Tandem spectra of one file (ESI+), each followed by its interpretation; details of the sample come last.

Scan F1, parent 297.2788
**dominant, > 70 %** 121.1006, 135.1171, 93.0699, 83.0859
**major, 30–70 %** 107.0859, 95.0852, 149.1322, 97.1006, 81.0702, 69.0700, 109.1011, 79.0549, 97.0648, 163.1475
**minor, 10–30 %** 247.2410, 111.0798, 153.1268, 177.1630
Ion C19H37O2+, likely [M+H]+ of C19H36O2; structure open. (p = 0.93). Retention time: 8.4 min.
Annotated peaks: 247.2410 = C18H31+; 163.1475 = C12H19+; 153.1268 = C10H17O+; 149.1322 = C11H17+; 135.1171 = C10H15+; 121.1006 = C9H13+; 111.0798 = C7H11O+; 109.1011 = C8H13+; 107.0859 = C8H11+; 97.1006 = C7H13+; 97.0648 = C6H9O+; 95.0852 = C7H11+; 93.0699 = C7H9+; 83.0859 = C6H11+; 81.0702 = C6H9+; 79.0549 = C6H7+; 69.0700 = C5H9+

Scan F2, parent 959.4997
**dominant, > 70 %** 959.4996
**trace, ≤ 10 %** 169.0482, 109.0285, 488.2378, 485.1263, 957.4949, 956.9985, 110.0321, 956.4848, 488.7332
Ion C49H76NaO17+, likely [M+Na]+ of C49H76O17; structure open. This ion alone may not settle the call. (p = 0.81). Retention time: 7.0 min.
Annotated peaks: 169.0482 = C8H9O4+; 109.0285 = C6H5O2+

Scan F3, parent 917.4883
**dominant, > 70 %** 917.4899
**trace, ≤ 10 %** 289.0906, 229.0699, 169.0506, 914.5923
Ion formula probably C47H74NaO16+. This scan alone may not settle the call. (p = 0.74). Retention time: 6.6 min.
Annotated peaks: 917.4899 = C47H74NaO16+ (precursor); 289.0906 = C12H17O8+; 229.0699 = C10H13O6+

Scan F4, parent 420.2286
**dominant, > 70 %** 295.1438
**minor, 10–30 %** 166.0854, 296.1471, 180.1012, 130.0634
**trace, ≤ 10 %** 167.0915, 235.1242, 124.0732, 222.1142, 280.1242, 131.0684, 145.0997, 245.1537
Ion formula probably C25H30N3O3+. (p = 0.61). Retention time: 5.5 min.
Annotated peaks: 295.1438 = C18H19N2O2+; 180.1012 = C10H14NO2+; 166.0854 = C9H12NO2+

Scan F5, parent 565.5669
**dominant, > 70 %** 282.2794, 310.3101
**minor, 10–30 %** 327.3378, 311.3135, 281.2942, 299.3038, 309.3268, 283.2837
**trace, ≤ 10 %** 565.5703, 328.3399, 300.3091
[M+H]+ of C36H72N2O2; probably N-[2-(hexadecanoylamino)ethyl]octadecanamide, CCCCCCCCCCCCCCCCCC(=O)NCCNC(=O)CCCCCCCCCCCCCCC or a near isomer. (p = 0.73). Retention time: 10.3 min.
Possible structures for C36H72N2O2 [M+H]+ (probability): N-[2-(hexadecanoylamino)ethyl]octadecanamide, CCCCCCCCCCCCCCCCCC(=O)NCCNC(=O)CCCCCCCCCCCCCCC (0.73); none of these (0.27)
Annotated peaks: 565.5703 = C36H73N2O2+ (precursor); 327.3378 = C20H43N2O+; 310.3101 = C20H40NO+; 309.3268 = C20H41N2+; 299.3038 = C18H39N2O+; 282.2794 = C18H36NO+; 281.2942 = C18H37N2+

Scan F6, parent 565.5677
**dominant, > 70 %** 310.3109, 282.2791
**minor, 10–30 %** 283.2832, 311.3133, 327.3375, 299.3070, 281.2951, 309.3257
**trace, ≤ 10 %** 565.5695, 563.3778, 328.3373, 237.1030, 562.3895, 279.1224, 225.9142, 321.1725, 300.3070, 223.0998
[M+H]+ of C36H72N2O2; probably N-[2-(hexadecanoylamino)ethyl]octadecanamide, CCCCCCCCCCCCCCCCCC(=O)NCCNC(=O)CCCCCCCCCCCCCCC or a near isomer. (p = 0.73). Retention time: 10.2 min.
Possible structures for C36H72N2O2 [M+H]+ (probability): N-[2-(hexadecanoylamino)ethyl]octadecanamide, CCCCCCCCCCCCCCCCCC(=O)NCCNC(=O)CCCCCCCCCCCCCCC (0.73); none of these (0.27)
Annotated peaks: 565.5695 = C36H73N2O2+ (precursor); 327.3375 = C20H43N2O+; 310.3109 = C20H40NO+; 309.3257 = C20H41N2+; 282.2791 = C18H36NO+; 281.2951 = C18H37N2+

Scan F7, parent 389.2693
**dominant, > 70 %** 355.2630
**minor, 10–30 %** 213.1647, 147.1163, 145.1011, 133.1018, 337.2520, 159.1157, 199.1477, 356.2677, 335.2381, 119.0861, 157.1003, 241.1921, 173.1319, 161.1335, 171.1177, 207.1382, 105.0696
Ion formula C24H37O4+; adduct and structure open. Retention time: 5.0 min.

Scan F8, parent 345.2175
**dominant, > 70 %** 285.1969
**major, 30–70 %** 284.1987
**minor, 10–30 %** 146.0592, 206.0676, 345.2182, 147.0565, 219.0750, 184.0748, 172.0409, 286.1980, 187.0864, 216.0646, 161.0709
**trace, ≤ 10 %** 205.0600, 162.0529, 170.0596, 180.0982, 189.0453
Ion C20H29N2O3+, likely [M+H]+ of C20H28N2O3; structure open. (p = 0.84). Retention time: 5.8 min.
Annotated peaks: 345.2182 = C20H29N2O3+ (precursor); 285.1969 = C18H25N2O+; 284.1987 = C19H26NO+; 219.0750 = C11H11N2O3+; 216.0646 = C12H10NO3+; 206.0676 = C10H10N2O3+•; 205.0600 = C10H9N2O3+; 187.0864 = C11H11N2O+; 184.0748 = C12H10NO+; 170.0596 = C11H8NO+; 161.0709 = C9H9N2O+; 146.0592 = C9H8NO+

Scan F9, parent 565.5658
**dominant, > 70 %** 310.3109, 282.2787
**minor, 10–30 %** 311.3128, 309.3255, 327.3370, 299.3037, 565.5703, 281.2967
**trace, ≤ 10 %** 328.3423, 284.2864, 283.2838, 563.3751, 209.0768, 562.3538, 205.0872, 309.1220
[M+H]+ of C36H72N2O2; probably N-[2-(hexadecanoylamino)ethyl]octadecanamide, CCCCCCCCCCCCCCCCCC(=O)NCCNC(=O)CCCCCCCCCCCCCCC or a near isomer. (p = 0.73). Retention time: 10.2 min.
Possible structures for C36H72N2O2 [M+H]+ (probability): N-[2-(hexadecanoylamino)ethyl]octadecanamide, CCCCCCCCCCCCCCCCCC(=O)NCCNC(=O)CCCCCCCCCCCCCCC (0.73); none of these (0.27)
Annotated peaks: 565.5703 = C36H73N2O2+ (precursor); 327.3370 = C20H43N2O+; 310.3109 = C20H40NO+; 309.3255 = C20H41N2+; 299.3037 = C18H39N2O+; 282.2787 = C18H36NO+

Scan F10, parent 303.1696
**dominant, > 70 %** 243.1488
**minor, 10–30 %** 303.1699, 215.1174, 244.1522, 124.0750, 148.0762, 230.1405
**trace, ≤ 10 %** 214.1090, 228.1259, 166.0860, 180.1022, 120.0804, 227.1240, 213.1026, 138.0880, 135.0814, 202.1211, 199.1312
Tentatively CCC1=C(C)C(=O)NC1=Cc1[nH]c(C)c(CCC(=O)O)c1C or a related isomer (C17H22N2O3, [M+H]+). (p = 0.51). Retention time: 5.2 min.
Possible structures for C17H22N2O3 [M+H]+ (probability): CCC1=C(C)C(=O)NC1=Cc1[nH]c(C)c(CCC(=O)O)c1C (0.20); CCC1=C(CC)C(=Cc2[nH]cc(CCC(=O)O)c2C)NC1=O (0.04); CCC1=C(C)C(=O)NC1=Cc1cc(C)c(CCCC(=O)O)[nH]1 (0.03); none of these (0.73)
Annotated peaks: 303.1699 = C17H23N2O3+ (precursor); 243.1488 = C15H19N2O+; 230.1405 = C14H18N2O+•; 215.1174 = C13H15N2O+; 213.1026 = C13H13N2O+; 202.1211 = C13H16NO+; 180.1022 = C10H14NO2+; 166.0860 = C9H12NO2+; 148.0762 = C9H10NO+; 124.0750 = C7H10NO+; 120.0804 = C8H10N+

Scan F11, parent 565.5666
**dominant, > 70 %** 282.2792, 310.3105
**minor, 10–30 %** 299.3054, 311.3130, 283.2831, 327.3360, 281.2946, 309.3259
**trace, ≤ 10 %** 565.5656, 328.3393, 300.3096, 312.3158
[M+H]+ of C36H72N2O2; probably N-[2-(hexadecanoylamino)ethyl]octadecanamide, CCCCCCCCCCCCCCCCCC(=O)NCCNC(=O)CCCCCCCCCCCCCCC or a near isomer. (p = 0.73). Retention time: 10.3 min.
Possible structures for C36H72N2O2 [M+H]+ (probability): N-[2-(hexadecanoylamino)ethyl]octadecanamide, CCCCCCCCCCCCCCCCCC(=O)NCCNC(=O)CCCCCCCCCCCCCCC (0.73); none of these (0.27)
Annotated peaks: 565.5656 = C36H73N2O2+ (precursor); 327.3360 = C20H43N2O+; 310.3105 = C20H40NO+; 309.3259 = C20H41N2+; 299.3054 = C18H39N2O+; 282.2792 = C18H36NO+; 281.2946 = C18H37N2+

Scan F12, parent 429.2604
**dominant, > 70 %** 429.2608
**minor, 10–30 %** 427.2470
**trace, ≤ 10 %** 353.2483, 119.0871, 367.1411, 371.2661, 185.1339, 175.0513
Ion formula C24H38NaO5+; adduct and structure open. This scan alone may not settle the call. Retention time: 5.3 min.

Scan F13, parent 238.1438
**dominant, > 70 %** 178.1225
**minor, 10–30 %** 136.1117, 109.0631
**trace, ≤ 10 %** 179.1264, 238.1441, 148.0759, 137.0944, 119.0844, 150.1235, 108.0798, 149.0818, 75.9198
Ion C13H20NO3+, likely [M+H]+ of C13H19NO3; structure open. (p = 0.86). Retention time: 5.4 min.
Annotated peaks: 238.1441 = C13H20NO3+ (precursor); 178.1225 = C11H16NO+; 148.0759 = C9H10NO+; 136.1117 = C9H14N+; 119.0844 = C9H11+

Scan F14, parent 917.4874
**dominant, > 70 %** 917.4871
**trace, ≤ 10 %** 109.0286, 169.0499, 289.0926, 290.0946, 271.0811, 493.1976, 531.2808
Ion formula probably C47H74NaO16+. This scan alone may not settle the call. (p = 0.74). Retention time: 6.5 min.
Annotated peaks: 917.4871 = C47H74NaO16+ (precursor); 531.2808 = C26H43O11+; 289.0926 = C12H17O8+; 271.0811 = C12H15O7+; 169.0499 = C8H9O4+; 109.0286 = C6H5O2+

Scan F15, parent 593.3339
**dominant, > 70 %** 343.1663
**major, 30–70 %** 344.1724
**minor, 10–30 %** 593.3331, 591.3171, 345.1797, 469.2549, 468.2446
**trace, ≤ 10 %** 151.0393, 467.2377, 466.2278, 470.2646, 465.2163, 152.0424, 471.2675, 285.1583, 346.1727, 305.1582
Ion C33H45N4O6+, likely [M+H]+ of C33H44N4O6; structure open. Likely class: Tetrapyrroles and derivatives. (p = 0.87). Retention time: 4.6 min.
Possible structures for C33H44N4O6 [M+H]+ (probability): CCC1=C(C)C(=O)NC1CC1=NC(=Cc2[nH]c(CC3NC(=O)C(CC)C3C)c(C)c2CCC(=O)O)C(CCC(=O)O)=C1C (in silico) (0.12); CCC=C(C)C(Cc1[nH]c(C=C2N=C(CC3NC(=O)C(C)=C3CC)C(C)=C2CCC(=O)O)c(CCC(=O)O)c1C)NC=O (0.04); none of these (0.84)
Annotated peaks: 593.3331 = C33H45N4O6+ (precursor); 469.2549 = C28H37O6+; 345.1797 = C19H25N2O4+; 344.1724 = C19H24N2O4+•; 151.0393 = C8H7O3+

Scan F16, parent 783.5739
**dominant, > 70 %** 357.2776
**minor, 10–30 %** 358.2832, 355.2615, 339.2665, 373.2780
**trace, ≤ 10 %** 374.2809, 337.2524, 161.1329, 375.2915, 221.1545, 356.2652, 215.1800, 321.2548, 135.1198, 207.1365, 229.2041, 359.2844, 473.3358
Tentatively CC(CCC(=O)O)C1CCC2C3C(O)CC4CC(OC(=O)CCC(C)C5CCC6C7C(O)CC8CC(O)CCC8(C)C7CC(O)C56C)CCC4(C)C3CCC12C or a related isomer (C48H78O8, [M+H]+). (p = 0.51). Retention time: 6.4 min.
Possible structures for C48H78O8 [M+H]+ (probability): CC(CCC(=O)O)C1CCC2C3C(O)CC4CC(OC(=O)CCC(C)C5CCC6C7C(O)CC8CC(O)CCC8(C)C7CC(O)C56C)CCC4(C)C3CCC12C (0.38); CC(CCC(=O)OC1CCC2(C)C(C1)CC(O)C1C2CC(O)C2(C)C(C(C)CCC(=O)O)CCC12)C1CCC2C3CCC4CC(O)CCC4(C)C3CC(O)C12C (0.10); CC(CCC(=O)OC1CCC2(C)C(C1)CC(O)C1C2CC(O)C2(C)C(C(C)CCC(=O)O)CCC12)C1CCC2C3C(O)CC4CC(O)CCC4(C)C3CCC12C (0.07); none of these (0.45)
Annotated peaks: 357.2776 = C24H37O2+; 355.2615 = C24H35O2+; 339.2665 = C24H35O+; 337.2524 = C24H33O+; 161.1329 = C12H17+

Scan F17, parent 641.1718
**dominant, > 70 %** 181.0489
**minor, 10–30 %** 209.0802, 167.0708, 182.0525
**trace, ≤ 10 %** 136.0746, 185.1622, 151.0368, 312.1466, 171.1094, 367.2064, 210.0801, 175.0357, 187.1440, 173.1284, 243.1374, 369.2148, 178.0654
Ion formula probably C28H33O17+. This ion alone may not settle the call. (p = 0.64). Retention time: 4.2 min.
Annotated peaks: 209.0802 = C11H13O4+; 181.0489 = C9H9O4+; 167.0708 = C9H11O3+

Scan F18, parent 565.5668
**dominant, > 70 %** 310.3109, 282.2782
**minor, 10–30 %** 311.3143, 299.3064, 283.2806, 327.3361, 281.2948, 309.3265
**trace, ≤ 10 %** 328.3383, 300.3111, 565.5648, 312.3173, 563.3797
[M+H]+ of C36H72N2O2; probably N-[2-(hexadecanoylamino)ethyl]octadecanamide, CCCCCCCCCCCCCCCCCC(=O)NCCNC(=O)CCCCCCCCCCCCCCC or a near isomer. (p = 0.73). Retention time: 10.3 min.
Possible structures for C36H72N2O2 [M+H]+ (probability): N-[2-(hexadecanoylamino)ethyl]octadecanamide, CCCCCCCCCCCCCCCCCC(=O)NCCNC(=O)CCCCCCCCCCCCCCC (0.73); none of these (0.27)
Annotated peaks: 565.5648 = C36H73N2O2+ (precursor); 327.3361 = C20H43N2O+; 310.3109 = C20H40NO+; 309.3265 = C20H41N2+; 299.3064 = C18H39N2O+; 282.2782 = C18H36NO+; 281.2948 = C18H37N2+

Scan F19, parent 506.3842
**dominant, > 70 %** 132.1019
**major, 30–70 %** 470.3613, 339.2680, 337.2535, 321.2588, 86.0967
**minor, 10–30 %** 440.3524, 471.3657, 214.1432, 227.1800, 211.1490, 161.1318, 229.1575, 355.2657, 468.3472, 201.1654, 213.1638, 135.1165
[M+H]+ of C30H51NO5; probably leucinodeoxycholic acid, CC(C)CC(NC(=O)CCC(C)C1CCC2C3CCC4CC(O)CCC4(C)C3CC(O)C12C)C(=O)O or a near isomer. (p = 0.73). Retention time: 6.6 min.
Possible structures for C30H51NO5 [M+H]+ (probability): leucinodeoxycholic acid, CC(C)CC(NC(=O)CCC(C)C1CCC2C3CCC4CC(O)CCC4(C)C3CC(O)C12C)C(=O)O (0.73); Ile-DCA, CCC(C)C(NC(=O)CCC(C)C1CCC2C3CCC4CC(O)CCC4(C)C3CC(O)C12C)C(=O)O (0.03); none of these (0.24)
Annotated peaks: 470.3613 = C30H48NO3+; 440.3524 = C29H46NO2+; 229.1575 = C16H21O+; 227.1800 = C17H23+; 214.1432 = C11H20NO3+; 213.1638 = C16H21+; 161.1318 = C12H17+; 135.1165 = C10H15+; 132.1019 = C6H14NO2+; 86.0967 = C5H12N+

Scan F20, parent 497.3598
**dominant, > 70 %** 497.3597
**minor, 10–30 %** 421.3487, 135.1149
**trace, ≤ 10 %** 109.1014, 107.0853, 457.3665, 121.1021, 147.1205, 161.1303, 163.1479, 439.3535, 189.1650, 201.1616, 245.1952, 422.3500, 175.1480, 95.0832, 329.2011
Ion formula probably C32H49O4+. This scan alone may not settle the call. Retention time: 6.8 min.

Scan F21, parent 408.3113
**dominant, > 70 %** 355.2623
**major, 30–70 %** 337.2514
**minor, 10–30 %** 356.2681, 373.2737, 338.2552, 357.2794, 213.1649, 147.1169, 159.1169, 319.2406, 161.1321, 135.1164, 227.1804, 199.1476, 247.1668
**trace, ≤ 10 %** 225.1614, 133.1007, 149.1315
Tentatively 7alpha-hydroxy-3-oxo-5beta-cholan-24-oate, CC(CCC(=O)O)C1CCC2C3C(O)CC4CC(=O)CCC4(C)C3CCC12C or a related isomer (C24H38O4, [M+NH4]+). (p = 0.66). Retention time: 6.4 min.
Possible structures for C24H38O4 [M+NH4]+ (probability): 7alpha-hydroxy-3-oxo-5beta-cholan-24-oate, CC(CCC(=O)O)C1CCC2C3C(O)CC4CC(=O)CCC4(C)C3CCC12C (0.40); 12alpha-hydroxy-3-oxo-5beta-cholan-24-oate, CC(CCC(=O)O)C1CCC2C3CCC4CC(=O)CCC4(C)C3CC(O)C12C (0.24); 3beta-Hydroxy-11-oxo-5beta-cholan-24-oic Acid, CC(CCC(=O)O)C1CCC2C3CCC4CC(O)CCC4(C)C3C(=O)CC12C (0.06); CC(CCC(=O)O)C1CCC2C3CC(=O)C4CC(O)CCC4(C)C3CCC12C (0.05); none of these (0.25)
Annotated peaks: 373.2737 = C24H37O3+; 355.2623 = C24H35O2+; 337.2514 = C24H33O+; 319.2406 = C24H31+; 199.1476 = C15H19+; 161.1321 = C12H17+; 159.1169 = C12H15+; 149.1315 = C11H17+; 147.1169 = C11H15+; 135.1164 = C10H15+; 133.1007 = C10H13+

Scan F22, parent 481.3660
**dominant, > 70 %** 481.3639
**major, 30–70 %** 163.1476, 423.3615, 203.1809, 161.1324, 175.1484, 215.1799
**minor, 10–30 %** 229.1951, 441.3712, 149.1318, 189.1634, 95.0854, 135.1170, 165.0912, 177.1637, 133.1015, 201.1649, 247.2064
Ion C30H50NaO3+, likely [M+Na]+ of C30H50O3; structure open. (p = 0.86). Retention time: 7.6 min.
Annotated peaks: 481.3639 = C30H50NaO3+ (precursor); 423.3615 = C30H47O+; 247.2064 = C17H27O+; 229.1951 = C17H25+; 215.1799 = C16H23+; 189.1634 = C14H21+; 177.1637 = C13H21+; 175.1484 = C13H19+; 165.0912 = C10H13O2+; 163.1476 = C12H19+; 161.1324 = C12H17+; 149.1318 = C11H17+; 135.1170 = C10H15+; 133.1015 = C10H13+; 95.0854 = C7H11+

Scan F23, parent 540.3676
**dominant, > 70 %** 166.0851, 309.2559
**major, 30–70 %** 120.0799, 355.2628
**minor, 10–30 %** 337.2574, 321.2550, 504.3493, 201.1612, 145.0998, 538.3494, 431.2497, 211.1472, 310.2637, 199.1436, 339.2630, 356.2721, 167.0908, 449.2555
Ion C33H50NO5+, likely [M+H]+ of C33H49NO5; structure open. (p = 0.97). Retention time: 6.3 min.
Possible structures for C33H49NO5 [M+H]+ (probability): Phe-DCA, CC(CCC(=O)NC(Cc1ccccc1)C(=O)O)C1CCC2C3CCC4CC(O)CCC4(C)C3CC(O)C12C (0.27); none of these (0.73)
Annotated peaks: 356.2721 = C24H36O2+•; 355.2628 = C24H35O2+; 321.2550 = C24H33+; 310.2637 = C23H34+•; 309.2559 = C23H33+; 211.1472 = C16H19+; 166.0851 = C9H12NO2+; 145.0998 = C11H13+; 120.0799 = C8H10N+

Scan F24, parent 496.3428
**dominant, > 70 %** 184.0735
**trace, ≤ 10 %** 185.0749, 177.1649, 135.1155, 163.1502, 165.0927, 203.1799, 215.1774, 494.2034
Ion formula probably C24H51NO7P+. This scan alone may not settle the call. (p = 0.70). Retention time: 6.7 min.
Annotated peaks: 215.1774 = C16H23+; 203.1799 = C15H23+; 184.0735 = C5H15NO4P+; 135.1155 = C10H15+

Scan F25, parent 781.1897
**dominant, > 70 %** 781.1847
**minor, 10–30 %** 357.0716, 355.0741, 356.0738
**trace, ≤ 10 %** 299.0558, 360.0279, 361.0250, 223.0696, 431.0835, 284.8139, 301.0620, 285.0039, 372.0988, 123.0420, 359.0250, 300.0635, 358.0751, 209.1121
Reads as siloxane background ion. (p = 0.95). Retention time: 10.2 min.

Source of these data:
Species: Acinonyx jubatus
Instrument: maXis
Preparation in this study: Dried feces extracted with methanol-water (1:1); sulfadimethoxine internal standard; C18 reverse-phase UHPLC with Bruker maXis Impact HD, positive ESI, data-dependent MS/MS.
Study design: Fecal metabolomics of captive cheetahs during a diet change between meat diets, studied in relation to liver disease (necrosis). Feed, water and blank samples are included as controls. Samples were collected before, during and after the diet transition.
Method: C18 positive ESI maXis
Time: DAY 20
Material: feces
Health: healthy
Dataset: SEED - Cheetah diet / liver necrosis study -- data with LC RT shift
